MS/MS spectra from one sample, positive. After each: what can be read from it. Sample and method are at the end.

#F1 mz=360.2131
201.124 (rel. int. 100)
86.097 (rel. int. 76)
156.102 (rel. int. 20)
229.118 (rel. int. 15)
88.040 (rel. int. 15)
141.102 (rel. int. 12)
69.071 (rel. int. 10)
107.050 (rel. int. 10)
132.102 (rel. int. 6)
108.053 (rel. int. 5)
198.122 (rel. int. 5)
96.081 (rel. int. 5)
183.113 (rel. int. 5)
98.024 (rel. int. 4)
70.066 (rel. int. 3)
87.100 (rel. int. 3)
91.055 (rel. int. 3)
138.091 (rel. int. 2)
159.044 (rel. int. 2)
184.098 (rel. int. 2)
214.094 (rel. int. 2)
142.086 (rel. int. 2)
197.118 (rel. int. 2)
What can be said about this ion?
Tentatively Asp-Leu-Ile, CCC(C)C(NC(=O)C(CC(C)C)NC(=O)C(N)CC(=O)O)C(=O)O or a related isomer (C16H29N3O6, [M+H]+). Likely class: Polypeptides. Confidence 0.51. CE 27.5.
Peaks:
229.118 C10H17N2O4+
201.124 C9H17N2O3+
183.113 C9H15N2O2+
156.102 C8H14NO2+
141.102 C7H13N2O+
132.102 C6H14NO2+
107.050 C7H7O+
98.024 C4H4NO2+
96.081 C6H10N+
88.040 C3H6NO2+
86.097 C5H12N+
69.071 C5H9+

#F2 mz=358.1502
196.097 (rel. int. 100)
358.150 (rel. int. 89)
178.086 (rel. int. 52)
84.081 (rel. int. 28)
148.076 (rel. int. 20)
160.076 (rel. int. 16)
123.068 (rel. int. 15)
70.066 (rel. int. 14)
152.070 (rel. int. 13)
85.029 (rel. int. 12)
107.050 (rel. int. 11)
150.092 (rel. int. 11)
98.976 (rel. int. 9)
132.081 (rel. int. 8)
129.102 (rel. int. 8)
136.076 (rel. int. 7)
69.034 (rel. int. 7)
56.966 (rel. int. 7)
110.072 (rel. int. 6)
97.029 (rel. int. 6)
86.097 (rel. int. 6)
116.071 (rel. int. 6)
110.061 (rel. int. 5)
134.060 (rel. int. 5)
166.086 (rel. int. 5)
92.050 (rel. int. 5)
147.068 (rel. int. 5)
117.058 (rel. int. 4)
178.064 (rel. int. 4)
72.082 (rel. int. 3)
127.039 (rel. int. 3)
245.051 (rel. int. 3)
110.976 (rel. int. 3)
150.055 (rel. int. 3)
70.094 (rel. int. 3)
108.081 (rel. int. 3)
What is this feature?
Ion C16H24NO8+, likely [M+H]+ of C16H23NO8; structure open. Confidence 0.88. CE 27.5.
Peaks:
358.150 C16H24NO8+ precursor
196.097 C10H14NO3+
178.086 C10H12NO2+
166.086 C9H12NO2+
160.076 C10H10NO+
152.070 C8H10NO2+
150.092 C9H12NO+
148.076 C9H10NO+
136.076 C8H10NO+
134.060 C8H8NO+
132.081 C9H10N+
123.068 C7H9NO+•
116.071 C5H10NO2+
110.061 C6H8NO+
107.050 C7H7O+
97.029 C5H5O2+
92.050 C6H6N+
86.097 C5H12N+
85.029 C4H5O2+
84.081 C5H10N+
70.066 C4H8N+
69.034 C4H5O+

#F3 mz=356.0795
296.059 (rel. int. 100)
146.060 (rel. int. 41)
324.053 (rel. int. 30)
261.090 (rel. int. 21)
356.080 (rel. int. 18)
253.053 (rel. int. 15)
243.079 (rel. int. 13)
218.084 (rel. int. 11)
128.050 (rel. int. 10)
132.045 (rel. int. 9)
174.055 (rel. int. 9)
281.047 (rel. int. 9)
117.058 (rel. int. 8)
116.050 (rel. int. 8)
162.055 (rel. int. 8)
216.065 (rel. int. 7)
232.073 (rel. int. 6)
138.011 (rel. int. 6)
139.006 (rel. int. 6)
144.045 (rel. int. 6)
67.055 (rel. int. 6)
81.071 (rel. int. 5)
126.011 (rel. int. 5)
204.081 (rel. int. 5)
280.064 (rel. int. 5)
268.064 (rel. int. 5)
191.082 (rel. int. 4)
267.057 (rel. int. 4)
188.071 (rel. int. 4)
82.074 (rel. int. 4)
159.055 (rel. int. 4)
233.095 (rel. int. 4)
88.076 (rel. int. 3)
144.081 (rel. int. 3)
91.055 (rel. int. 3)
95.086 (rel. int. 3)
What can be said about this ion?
Ion C18H15ClN3O3+, likely [M+H]+ of C18H14ClN3O3; structure open. Confidence 0.78. CE 27.5.
Peaks:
356.080 C18H15ClN3O3+ precursor
324.053 C17H11ClN3O2+ (loss of CH4O)
296.059 C16H11ClN3O+ (loss of C2H4O2)
280.064 C16H11ClN3+ (loss of C2H4O3)
268.064 C15H11ClN3+ (loss of C3H4O3)
261.090 C16H11N3O+•
253.053 C15H10ClN2+
243.079 C16H9N3+•
232.073 C11H10N3O3+
218.084 C15H10N2+•
204.081 C15H10N+
191.082 C10H11N2O2+
174.055 C10H8NO2+
162.055 C9H8NO2+
146.060 C9H8NO+
144.045 C9H6NO+
139.006 C6H4ClN2+
138.011 C7H5ClN+
132.045 C8H6NO+
128.050 C9H6N+
126.011 C6H5ClN+
116.050 C8H6N+
81.071 C6H9+
67.055 C5H7+

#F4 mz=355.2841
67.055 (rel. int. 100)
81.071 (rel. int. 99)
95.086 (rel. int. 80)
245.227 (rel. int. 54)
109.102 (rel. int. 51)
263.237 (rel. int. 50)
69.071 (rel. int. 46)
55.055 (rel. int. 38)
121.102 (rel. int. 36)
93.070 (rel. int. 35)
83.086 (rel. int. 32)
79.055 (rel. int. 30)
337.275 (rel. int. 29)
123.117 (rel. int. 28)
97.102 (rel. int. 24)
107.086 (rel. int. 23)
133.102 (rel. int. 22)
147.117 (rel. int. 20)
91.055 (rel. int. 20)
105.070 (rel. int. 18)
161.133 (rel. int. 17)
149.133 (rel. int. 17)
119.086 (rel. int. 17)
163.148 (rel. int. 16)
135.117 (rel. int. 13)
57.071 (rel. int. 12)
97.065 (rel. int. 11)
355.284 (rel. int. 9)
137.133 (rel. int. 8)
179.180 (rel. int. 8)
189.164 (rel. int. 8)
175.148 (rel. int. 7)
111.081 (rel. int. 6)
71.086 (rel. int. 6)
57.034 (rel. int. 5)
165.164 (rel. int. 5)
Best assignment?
Ion C21H39O4+, likely [M+H]+ of C21H38O4; structure open. Confidence 0.97. CE 27.5.
Peaks:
355.284 C21H39O4+ precursor
337.275 C21H37O3+ (loss of H2O)
245.227 C18H29+
189.164 C14H21+
179.180 C13H23+
175.148 C13H19+
165.164 C12H21+
163.148 C12H19+
161.133 C12H17+
149.133 C11H17+
147.117 C11H15+
137.133 C10H17+
135.117 C10H15+
133.102 C10H13+
123.117 C9H15+
121.102 C9H13+
119.086 C9H11+
111.081 C7H11O+
109.102 C8H13+
107.086 C8H11+
105.070 C8H9+
97.102 C7H13+
97.065 C6H9O+
95.086 C7H11+
93.070 C7H9+
91.055 C7H7+
83.086 C6H11+
81.071 C6H9+
79.055 C6H7+
71.086 C5H11+
69.071 C5H9+
67.055 C5H7+
57.071 C4H9+
57.034 C3H5O+
55.055 C4H7+

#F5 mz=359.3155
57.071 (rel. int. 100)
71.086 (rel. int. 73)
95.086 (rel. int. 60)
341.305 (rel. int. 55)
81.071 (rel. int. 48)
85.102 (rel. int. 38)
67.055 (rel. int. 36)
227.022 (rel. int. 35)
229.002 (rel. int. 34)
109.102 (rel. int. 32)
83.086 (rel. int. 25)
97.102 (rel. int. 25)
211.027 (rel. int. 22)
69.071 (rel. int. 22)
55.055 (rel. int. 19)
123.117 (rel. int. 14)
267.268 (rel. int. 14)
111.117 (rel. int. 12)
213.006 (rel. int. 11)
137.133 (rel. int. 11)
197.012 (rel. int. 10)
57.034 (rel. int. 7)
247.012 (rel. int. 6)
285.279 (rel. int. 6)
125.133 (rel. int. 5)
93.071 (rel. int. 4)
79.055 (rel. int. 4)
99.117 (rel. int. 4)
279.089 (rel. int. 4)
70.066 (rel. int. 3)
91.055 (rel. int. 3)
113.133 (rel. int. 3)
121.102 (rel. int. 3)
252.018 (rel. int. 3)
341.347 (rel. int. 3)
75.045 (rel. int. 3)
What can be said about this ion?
Probably MG 18:0, C21H42O4, as [M+H]+. Confidence 0.73. CE 27.5.
Peaks:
341.305 C21H41O3+ (loss of H2O)
285.279 C18H37O2+ (loss of C3H6O2)
267.268 C18H35O+ (loss of C3H8O3)
137.133 C10H17+
125.133 C9H17+
123.117 C9H15+
111.117 C8H15+
109.102 C8H13+
97.102 C7H13+
95.086 C7H11+
85.102 C6H13+
83.086 C6H11+
81.071 C6H9+
71.086 C5H11+
69.071 C5H9+
67.055 C5H7+
57.071 C4H9+
57.034 C3H5O+
55.055 C4H7+

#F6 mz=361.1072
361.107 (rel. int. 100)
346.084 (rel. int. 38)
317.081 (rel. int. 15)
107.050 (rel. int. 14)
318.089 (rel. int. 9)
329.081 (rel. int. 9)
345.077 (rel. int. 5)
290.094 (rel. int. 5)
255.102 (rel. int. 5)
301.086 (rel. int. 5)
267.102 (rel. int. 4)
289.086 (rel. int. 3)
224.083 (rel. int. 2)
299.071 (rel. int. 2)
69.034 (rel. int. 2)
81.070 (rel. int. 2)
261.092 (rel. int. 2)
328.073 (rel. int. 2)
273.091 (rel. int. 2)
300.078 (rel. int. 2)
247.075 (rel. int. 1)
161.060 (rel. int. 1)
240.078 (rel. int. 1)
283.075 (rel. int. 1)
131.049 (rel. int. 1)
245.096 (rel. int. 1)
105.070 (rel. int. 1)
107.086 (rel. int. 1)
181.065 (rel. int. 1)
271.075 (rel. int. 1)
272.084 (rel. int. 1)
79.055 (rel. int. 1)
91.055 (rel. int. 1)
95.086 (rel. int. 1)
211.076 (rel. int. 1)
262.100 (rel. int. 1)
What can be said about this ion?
Ion C22H17O5+, likely [M+H]+ of C22H16O5; structure open. Confidence 0.82. CE 27.5.
Chance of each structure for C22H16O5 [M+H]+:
3',6'-dimethoxyspiro[2-benzofuran-3,9'-xanthene]-1-one, COc1ccc2c(c1)Oc1cc(OC)ccc1C21OC(=O)c2ccccc21 (12%)
COC1=CC(=O)c2cc(-c3ccccc3)c3cc(OC)c(O)cc3c2C1=O (in silico) (3%)
other (85%)
Peaks:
361.107 C22H17O5+ precursor
346.084 C21H14O5+•
345.077 C21H13O5+ (loss of CH4)
299.071 C20H11O3+ (loss of C2H6O2)
261.092 C18H13O2+
247.075 C17H11O2+
107.050 C7H7O+
81.070 C6H9+
69.034 C4H5O+

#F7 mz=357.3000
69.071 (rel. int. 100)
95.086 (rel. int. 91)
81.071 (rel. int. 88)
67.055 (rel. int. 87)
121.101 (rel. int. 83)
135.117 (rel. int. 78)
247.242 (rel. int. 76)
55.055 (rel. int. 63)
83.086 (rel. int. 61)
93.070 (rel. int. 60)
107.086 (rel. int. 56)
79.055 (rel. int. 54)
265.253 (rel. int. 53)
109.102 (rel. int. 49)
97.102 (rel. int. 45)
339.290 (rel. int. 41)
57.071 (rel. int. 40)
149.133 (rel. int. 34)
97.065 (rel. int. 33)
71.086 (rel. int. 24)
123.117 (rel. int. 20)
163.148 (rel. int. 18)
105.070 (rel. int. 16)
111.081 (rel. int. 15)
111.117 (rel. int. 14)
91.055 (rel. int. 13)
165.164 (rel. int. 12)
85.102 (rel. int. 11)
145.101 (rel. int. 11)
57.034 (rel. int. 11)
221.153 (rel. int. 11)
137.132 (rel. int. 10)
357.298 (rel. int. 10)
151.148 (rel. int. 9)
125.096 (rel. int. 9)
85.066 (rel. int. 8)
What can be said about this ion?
Tentatively the lipid MG 18:1 (C21H40O4, [M+H]+). Confidence 0.51. CE 27.5.
Peaks:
357.298 C21H41O4+ precursor
339.290 C21H39O3+ (loss of H2O)
265.253 C18H33O+ (loss of C3H8O3)
247.242 C18H31+
165.164 C12H21+
163.148 C12H19+
151.148 C11H19+
149.133 C11H17+
145.101 C11H13+
137.132 C10H17+
135.117 C10H15+
125.096 C8H13O+
123.117 C9H15+
121.101 C9H13+
111.117 C8H15+
111.081 C7H11O+
109.102 C8H13+
107.086 C8H11+
105.070 C8H9+
97.102 C7H13+
97.065 C6H9O+
95.086 C7H11+
93.070 C7H9+
91.055 C7H7+
85.102 C6H13+
85.066 C5H9O+
83.086 C6H11+
81.071 C6H9+
79.055 C6H7+
71.086 C5H11+
69.071 C5H9+
67.055 C5H7+
57.071 C4H9+
57.034 C3H5O+
55.055 C4H7+

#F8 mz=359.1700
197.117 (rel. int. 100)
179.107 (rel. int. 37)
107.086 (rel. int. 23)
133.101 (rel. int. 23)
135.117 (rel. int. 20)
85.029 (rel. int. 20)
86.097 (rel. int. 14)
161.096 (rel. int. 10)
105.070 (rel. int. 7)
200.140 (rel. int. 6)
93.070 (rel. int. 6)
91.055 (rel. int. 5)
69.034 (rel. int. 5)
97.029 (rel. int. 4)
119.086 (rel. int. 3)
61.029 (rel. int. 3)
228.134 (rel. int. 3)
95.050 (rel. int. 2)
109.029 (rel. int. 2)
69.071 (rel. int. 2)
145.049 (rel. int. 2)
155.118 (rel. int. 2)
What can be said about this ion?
Losses from the precursor: C6H10O5 to 197.117, C6H12O6 to 179.107. Low-mass fragments fit 135.117 C10H15+, 133.101 C10H13+, 107.086 C8H11+, 105.070 C8H9+, 93.070 C7H9+, 91.055 C7H7+, 86.097 C5H12N+, 85.029 C4H5O2+. CE 27.5.

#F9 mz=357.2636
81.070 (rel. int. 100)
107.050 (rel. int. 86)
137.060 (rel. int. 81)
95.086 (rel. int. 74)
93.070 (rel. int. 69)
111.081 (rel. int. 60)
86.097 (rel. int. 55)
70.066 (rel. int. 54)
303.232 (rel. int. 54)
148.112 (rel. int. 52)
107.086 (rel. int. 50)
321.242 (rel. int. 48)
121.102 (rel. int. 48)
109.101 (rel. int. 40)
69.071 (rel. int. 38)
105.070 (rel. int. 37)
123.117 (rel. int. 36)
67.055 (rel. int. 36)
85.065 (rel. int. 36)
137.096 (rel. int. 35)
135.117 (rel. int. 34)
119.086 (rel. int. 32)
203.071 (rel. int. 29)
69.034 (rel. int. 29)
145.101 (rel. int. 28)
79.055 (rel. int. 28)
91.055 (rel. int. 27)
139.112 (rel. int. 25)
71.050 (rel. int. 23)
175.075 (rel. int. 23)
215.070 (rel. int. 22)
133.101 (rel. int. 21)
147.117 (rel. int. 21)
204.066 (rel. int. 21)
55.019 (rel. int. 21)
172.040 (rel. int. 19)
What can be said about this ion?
Losses from the precursor: 2 H2O to 321.242, 3 H2O to 303.232. Low-mass fragments fit 147.117 C11H15+, 145.101 C11H13+, 139.112 C9H15O+, 137.096 C9H13O+, 135.117 C10H15+, 123.117 C9H15+, 121.102 C9H13+, 119.086 C9H11+, 111.081 C7H11O+, 109.101 C8H13+, 107.086 C8H11+, 107.050 C7H7O+, 105.070 C8H9+, 95.086 C7H11+, 93.070 C7H9+, 91.055 C7H7+, 86.097 C5H12N+, 85.065 C5H9O+, 81.070 C6H9+, 79.055 C6H7+, 71.050 C4H7O+, 70.066 C4H8N+, 69.034 C4H5O+. Possible markers: 91.055 (benzyl or tropylium), 86.097 (leucine or isoleucine immonium), 70.066 (proline immonium). CE 27.5.

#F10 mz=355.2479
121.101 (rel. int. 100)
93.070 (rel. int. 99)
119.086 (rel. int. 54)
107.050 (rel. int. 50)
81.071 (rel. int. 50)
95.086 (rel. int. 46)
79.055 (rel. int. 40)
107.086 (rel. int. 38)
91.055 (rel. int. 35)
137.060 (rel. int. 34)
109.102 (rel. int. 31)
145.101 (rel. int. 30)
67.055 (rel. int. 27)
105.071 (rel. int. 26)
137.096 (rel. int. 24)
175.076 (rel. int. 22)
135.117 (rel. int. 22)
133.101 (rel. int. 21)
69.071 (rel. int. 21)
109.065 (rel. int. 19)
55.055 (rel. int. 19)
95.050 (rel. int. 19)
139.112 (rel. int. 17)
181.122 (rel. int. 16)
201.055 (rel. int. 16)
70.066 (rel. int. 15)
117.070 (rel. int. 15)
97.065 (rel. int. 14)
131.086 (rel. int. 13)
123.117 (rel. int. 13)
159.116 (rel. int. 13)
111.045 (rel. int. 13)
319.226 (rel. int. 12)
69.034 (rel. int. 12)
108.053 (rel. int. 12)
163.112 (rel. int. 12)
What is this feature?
Low-mass fragments fit 145.101 C11H13+, 137.096 C9H13O+, 135.117 C10H15+, 133.101 C10H13+, 131.086 C10H11+, 123.117 C9H15+, 121.101 C9H13+, 119.086 C9H11+, 117.070 C9H9+, 111.045 C6H7O2+, 109.102 C8H13+, 109.065 C7H9O+, 107.086 C8H11+, 107.050 C7H7O+, 105.071 C8H9+, 97.065 C6H9O+, 95.086 C7H11+, 95.050 C6H7O+, 93.070 C7H9+, 91.055 C7H7+, 81.071 C6H9+, 79.055 C6H7+, 70.066 C4H8N+, 69.071 C5H9+, 69.034 C4H5O+, 67.055 C5H7+. Possible markers: 91.055 (benzyl or tropylium), 70.066 (proline immonium). CE 27.5.

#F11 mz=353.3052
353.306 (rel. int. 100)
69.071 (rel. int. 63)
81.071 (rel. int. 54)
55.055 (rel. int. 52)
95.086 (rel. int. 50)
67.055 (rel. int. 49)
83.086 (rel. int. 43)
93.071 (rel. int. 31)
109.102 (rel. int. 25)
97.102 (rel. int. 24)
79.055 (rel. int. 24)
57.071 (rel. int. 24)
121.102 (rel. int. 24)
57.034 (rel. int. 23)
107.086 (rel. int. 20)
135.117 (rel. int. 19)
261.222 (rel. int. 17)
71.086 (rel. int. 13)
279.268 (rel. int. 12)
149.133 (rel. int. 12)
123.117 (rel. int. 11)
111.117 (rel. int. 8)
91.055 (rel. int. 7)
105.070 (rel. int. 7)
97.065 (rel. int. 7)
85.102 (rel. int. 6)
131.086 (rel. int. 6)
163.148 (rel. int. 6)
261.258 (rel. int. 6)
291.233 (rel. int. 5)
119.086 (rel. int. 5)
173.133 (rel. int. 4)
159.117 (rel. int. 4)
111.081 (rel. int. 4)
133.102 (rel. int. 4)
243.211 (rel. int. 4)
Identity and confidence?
Probably MG 19:1, C22H42O4, as [M+H-H2O]+. Confidence 0.85. CE 27.5.
Peaks:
353.306 C22H41O3+ precursor
291.233 C19H31O2+ (loss of C3H10O)
279.268 C19H35O+ (loss of C3H6O2)
261.258 C19H33+ (loss of C3H8O3)
173.133 C13H17+
163.148 C12H19+
159.117 C12H15+
149.133 C11H17+
135.117 C10H15+
133.102 C10H13+
131.086 C10H11+
123.117 C9H15+
121.102 C9H13+
119.086 C9H11+
111.117 C8H15+
111.081 C7H11O+
109.102 C8H13+
107.086 C8H11+
105.070 C8H9+
97.102 C7H13+
97.065 C6H9O+
95.086 C7H11+
93.071 C7H9+
91.055 C7H7+
85.102 C6H13+
83.086 C6H11+
81.071 C6H9+
79.055 C6H7+
71.086 C5H11+
69.071 C5H9+
67.055 C5H7+
57.071 C4H9+
57.034 C3H5O+
55.055 C4H7+

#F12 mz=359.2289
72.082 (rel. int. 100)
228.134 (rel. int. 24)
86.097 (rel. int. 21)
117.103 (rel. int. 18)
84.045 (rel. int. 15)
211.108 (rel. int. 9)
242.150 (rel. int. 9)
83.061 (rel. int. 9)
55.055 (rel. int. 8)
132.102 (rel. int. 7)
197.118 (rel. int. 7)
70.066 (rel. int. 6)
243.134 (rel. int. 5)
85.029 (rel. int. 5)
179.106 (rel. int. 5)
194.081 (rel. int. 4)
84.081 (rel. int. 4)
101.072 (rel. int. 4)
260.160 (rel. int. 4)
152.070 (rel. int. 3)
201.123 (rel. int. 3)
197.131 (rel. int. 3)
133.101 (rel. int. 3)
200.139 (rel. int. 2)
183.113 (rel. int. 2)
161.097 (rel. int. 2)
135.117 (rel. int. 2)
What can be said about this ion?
Tentatively Leu-Gln-Val, CC(C)CC(N)C(=O)NC(CCC(N)=O)C(=O)NC(C(=O)O)C(C)C or a related isomer (C16H30N4O5, [M+H]+). Confidence 0.52. CE 27.5.
Chance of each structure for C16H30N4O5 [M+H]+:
Leu-Gln-Val, CC(C)CC(N)C(=O)NC(CCC(N)=O)C(=O)NC(C(=O)O)C(C)C (7%)
Val-Gln-Ile, CCC(C)C(NC(=O)C(CCC(N)=O)NC(=O)C(N)C(C)C)C(=O)O (5%)
Val-Gln-Leu, CC(C)CC(NC(=O)C(CCC(N)=O)NC(=O)C(N)C(C)C)C(=O)O (4%)
other (84%)
Peaks:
243.134 C11H19N2O4+
242.150 C11H20N3O3+
228.134 C10H18N3O3+
211.108 C10H15N2O3+
197.118 C11H17O3+
194.081 C10H12NO3+
179.106 C11H15O2+
132.102 C6H14NO2+
117.103 C5H13N2O+
86.097 C5H12N+
85.029 C4H5O2+
84.045 C4H6NO+
83.061 C4H7N2+
72.082 C4H10N+
70.066 C4H8N+
55.055 C4H7+

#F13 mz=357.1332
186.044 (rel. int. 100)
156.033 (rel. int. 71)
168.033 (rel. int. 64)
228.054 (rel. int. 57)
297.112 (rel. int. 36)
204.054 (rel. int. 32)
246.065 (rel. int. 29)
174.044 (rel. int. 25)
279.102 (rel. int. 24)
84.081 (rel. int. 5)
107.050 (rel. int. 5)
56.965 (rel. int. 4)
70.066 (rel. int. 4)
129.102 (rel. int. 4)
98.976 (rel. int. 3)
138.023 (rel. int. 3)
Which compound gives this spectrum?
Losses from the precursor: C2H4O2 to 297.112. Low-mass fragments fit 84.081 C5H10N+. CE 27.5.

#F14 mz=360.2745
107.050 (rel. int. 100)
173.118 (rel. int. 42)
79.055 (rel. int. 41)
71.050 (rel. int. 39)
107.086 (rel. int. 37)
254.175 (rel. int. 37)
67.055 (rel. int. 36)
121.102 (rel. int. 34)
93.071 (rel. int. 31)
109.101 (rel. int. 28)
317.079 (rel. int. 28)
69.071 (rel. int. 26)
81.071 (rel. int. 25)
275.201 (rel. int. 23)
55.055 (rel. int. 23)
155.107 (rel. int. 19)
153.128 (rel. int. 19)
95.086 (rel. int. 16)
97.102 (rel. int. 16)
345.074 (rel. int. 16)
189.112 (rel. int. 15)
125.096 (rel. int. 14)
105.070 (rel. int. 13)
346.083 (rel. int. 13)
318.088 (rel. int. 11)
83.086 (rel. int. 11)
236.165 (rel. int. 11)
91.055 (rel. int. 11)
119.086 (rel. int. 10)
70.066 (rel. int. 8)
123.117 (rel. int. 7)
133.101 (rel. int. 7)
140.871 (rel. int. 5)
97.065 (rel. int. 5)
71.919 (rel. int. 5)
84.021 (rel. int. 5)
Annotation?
Ion C19H38NO5+, likely [M+NH4]+ of C19H34O5; structure open. Confidence 0.79. CE 27.5.
Peaks:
275.201 C18H27O2+ (loss of CH11NO3)
173.118 C9H17O3+
155.107 C9H15O2+
153.128 C10H17O+
133.101 C10H13+
125.096 C8H13O+
123.117 C9H15+
121.102 C9H13+
119.086 C9H11+
109.101 C8H13+
107.086 C8H11+
107.050 C7H7O+
105.070 C8H9+
97.102 C7H13+
97.065 C6H9O+
95.086 C7H11+
93.071 C7H9+
91.055 C7H7+
83.086 C6H11+
81.071 C6H9+
79.055 C6H7+
71.050 C4H7O+
69.071 C5H9+
67.055 C5H7+
55.055 C4H7+

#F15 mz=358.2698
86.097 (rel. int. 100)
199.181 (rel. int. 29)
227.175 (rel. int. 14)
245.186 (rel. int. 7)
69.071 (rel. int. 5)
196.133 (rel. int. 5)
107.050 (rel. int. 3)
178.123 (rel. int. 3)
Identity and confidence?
Ion C18H36N3O4+, likely [M+H]+ of C18H35N3O4; structure open. Confidence 0.98. CE 27.5.
Chance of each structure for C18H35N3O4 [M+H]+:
Leu-leu-leu, CC(C)CC(N)C(=O)NC(CC(C)C)C(=O)NC(CC(C)C)C(=O)O (15%)
Ile-Ile-Ile, CCC(C)C(N)C(=O)NC(C(=O)NC(C(=O)O)C(C)CC)C(C)CC (4%)
other (81%)
Peaks:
245.186 C12H25N2O3+
227.175 C12H23N2O2+
199.181 C11H23N2O+
196.133 C11H18NO2+
86.097 C5H12N+
69.071 C5H9+

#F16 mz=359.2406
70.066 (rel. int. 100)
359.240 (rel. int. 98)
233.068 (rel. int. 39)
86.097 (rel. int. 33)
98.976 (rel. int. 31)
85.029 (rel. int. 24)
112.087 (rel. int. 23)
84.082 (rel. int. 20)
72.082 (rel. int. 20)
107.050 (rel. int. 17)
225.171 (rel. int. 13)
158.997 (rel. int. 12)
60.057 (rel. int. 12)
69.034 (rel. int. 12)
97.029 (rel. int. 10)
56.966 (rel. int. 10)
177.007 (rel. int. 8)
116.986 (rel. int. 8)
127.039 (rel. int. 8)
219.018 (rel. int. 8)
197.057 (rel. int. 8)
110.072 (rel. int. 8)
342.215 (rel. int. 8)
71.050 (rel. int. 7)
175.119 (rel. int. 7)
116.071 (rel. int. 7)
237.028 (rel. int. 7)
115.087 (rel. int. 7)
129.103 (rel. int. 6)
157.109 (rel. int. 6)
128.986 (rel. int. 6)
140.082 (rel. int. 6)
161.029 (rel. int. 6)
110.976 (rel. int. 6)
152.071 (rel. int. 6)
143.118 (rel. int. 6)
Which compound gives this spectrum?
Low-mass fragments fit 157.109 C6H13N4O+, 152.071 C8H10NO2+, 143.118 C7H15N2O+, 140.082 C6H10N3O+, 129.103 C6H13N2O+, 127.039 C6H7O3+, 116.071 C5H10NO2+, 115.087 C5H11N2O+, 112.087 C5H10N3+, 110.072 C5H8N3+, 107.050 C7H7O+, 97.029 C5H5O2+, 86.097 C5H12N+, 85.029 C4H5O2+, 84.082 C5H10N+. Possible markers: 86.097 (leucine or isoleucine immonium), 84.082 (lysine or pipecolate immonium). CE 27.5.

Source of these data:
Source given for the study: Bletilla striata
Instrument: Q Exactive
Title: Reference metabolome of Bletilla striata, several tissues, redundant spectra removed
